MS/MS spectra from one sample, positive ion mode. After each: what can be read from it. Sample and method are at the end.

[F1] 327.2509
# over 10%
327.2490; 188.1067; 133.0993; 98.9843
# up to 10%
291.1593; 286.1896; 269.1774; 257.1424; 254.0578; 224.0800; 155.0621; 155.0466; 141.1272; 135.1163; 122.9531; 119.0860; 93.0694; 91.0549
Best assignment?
Low-mass fragments fit 141.1272 C9H17O+, 135.1163 C10H15+, 119.0860 C9H11+, 93.0694 C7H9+. Formula: undetermined. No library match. Eluted at 31.9 min.

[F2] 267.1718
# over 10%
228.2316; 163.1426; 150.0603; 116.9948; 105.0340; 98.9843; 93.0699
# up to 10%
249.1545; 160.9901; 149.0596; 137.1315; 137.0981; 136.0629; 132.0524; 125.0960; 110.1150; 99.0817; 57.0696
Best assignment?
Tentative composition C12H28O4P+. Class: Organic phosphoric acids and derivatives. (p = 0.71). Eluted at 31.9 min.
Chance of each structure for C12H27O4P [M+H]+: Tributyl phosphate, CCCCOP(=O)(OCCCC)OCCCC, p=24%; Triisobutyl phosphate, CC(C)COP(=O)(OCC(C)C)OCC(C)C, p=4%; none of these, p=72%
Peak formulas, by exact mass: 57.0696 C4H9+; 93.0699 C7H9+; 98.9843 H4O4P+; 125.0960 C8H13O+

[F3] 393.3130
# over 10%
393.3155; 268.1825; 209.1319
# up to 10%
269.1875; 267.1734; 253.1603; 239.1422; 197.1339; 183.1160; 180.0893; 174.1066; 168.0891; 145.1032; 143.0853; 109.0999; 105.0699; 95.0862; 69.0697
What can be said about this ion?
Tentative composition C28H41O+. This scan alone may not settle the call. (p = 0.88). Eluted at 31.9 min.
Chance of each structure for C28H40O [M+H]+: Ergosta-4,6,8(14),22-tetraen-3-one, CC(C)C(C)C=CC(C)C1CCC2=C3C=CC4=CC(=O)CCC4(C)C3CCC21C, p=33%; none of these, p=67%
Peak formulas, by exact mass: 69.0697 C5H9+; 95.0862 C7H11+; 105.0699 C8H9+; 143.0853 C11H11+; 183.1160 C14H15+; 209.1319 C16H17+; 239.1422 C17H19O+; 268.1825 C19H24O+•; 393.3155 C28H41O+ (precursor)

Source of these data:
Organism: Stereospermum acuminatissimum
Study design: Dereplication of iridoid-type compounds in an extract of Stereospermum acuminatissimum using GNPS molecular networking.
Title: extraction of irridoids from stereospermum genus.
Keywords: iridoids
